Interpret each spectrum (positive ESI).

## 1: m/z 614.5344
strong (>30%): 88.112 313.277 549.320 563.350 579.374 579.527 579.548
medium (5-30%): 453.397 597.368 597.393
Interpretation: Ion formula probably C36H72NO6+. Eluted at 592 s.

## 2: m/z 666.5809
strong (>30%): 649.554 [C44H73O3+ (loss of NH3)] 666.578 [precursor]
medium (5-30%): 153.090 191.102 191.180 [C14H23+] 205.118 389.302 [C25H41O3+] 403.323 [C26H43O3+] 429.339 [C28H45O3+]
weak (<5%): 649.529
Interpretation: Ion C44H76NO3+, likely [M+NH4]+ of C44H72O3; structure open. (p = 0.84). Eluted at 592 s.
Possible structures for C44H72O3 [M+NH4]+ (probability): CCCCCCCCCCCCCCCC(=O)Oc1cc2c(c(C)c1C)OC(C)(CCC=C(C)CCC=C(C)CCC=C(C)C)CC2 (in silico), p=18%; not listed, p=82%

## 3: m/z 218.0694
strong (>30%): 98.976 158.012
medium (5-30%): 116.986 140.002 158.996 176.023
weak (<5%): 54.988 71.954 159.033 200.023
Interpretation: Probably not a sample metabolite as such: calcium adduct ion, CaC7H16NO4+. (p = 0.62). Eluted at 593 s.

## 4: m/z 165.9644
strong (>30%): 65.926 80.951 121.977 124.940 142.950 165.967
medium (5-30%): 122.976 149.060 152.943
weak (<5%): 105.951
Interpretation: Reads as inorganic or metal-containing ion. (p = 0.80). Eluted at 598 s.

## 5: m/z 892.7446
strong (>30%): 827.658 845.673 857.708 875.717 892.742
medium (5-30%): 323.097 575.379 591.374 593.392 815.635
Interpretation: Losses from the precursor: NH3 to 875.717, H2O + NH3 to 857.708. Eluted at 608 s.

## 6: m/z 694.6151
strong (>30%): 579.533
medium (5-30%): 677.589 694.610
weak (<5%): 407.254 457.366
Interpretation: Tentative formulas, best first: C46H80NO3+ (92% of fragment height). If right, neutral C46H76O3, [M+NH4]+. Eluted at 611 s.

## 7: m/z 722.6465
strong (>30%): 722.644 [precursor]
medium (5-30%): 445.362 485.397 [C32H53O3+] 513.433 [C34H57O3+] 607.564 705.465 705.615 [C48H81O3+ (loss of NH3)]
weak (<5%): 153.095 499.414 [C33H55O3+] 705.487
Interpretation: Ion formula probably C48H84NO3+. This scan alone may not settle the call. (p = 0.68). Eluted at 627 s.

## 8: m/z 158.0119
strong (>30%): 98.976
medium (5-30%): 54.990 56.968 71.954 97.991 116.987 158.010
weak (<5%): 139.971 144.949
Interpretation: Reads as inorganic or metal-containing ion. (p = 0.80). Eluted at 638 s.

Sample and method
Study design: Human vitreous was collected during surgery from patients with different eye diseases and profiled for amino acids and lipids. The design compares diagnosis groups: epiretinal membrane, proliferative diabetic retinopathy and retinal detachment. No treatments were applied.
Run type: standard
Method: positive mode
Material: lipid standards
Data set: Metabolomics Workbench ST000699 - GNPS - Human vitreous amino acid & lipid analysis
Keywords: Metabolomics Workbench, ST000699, MS analysis
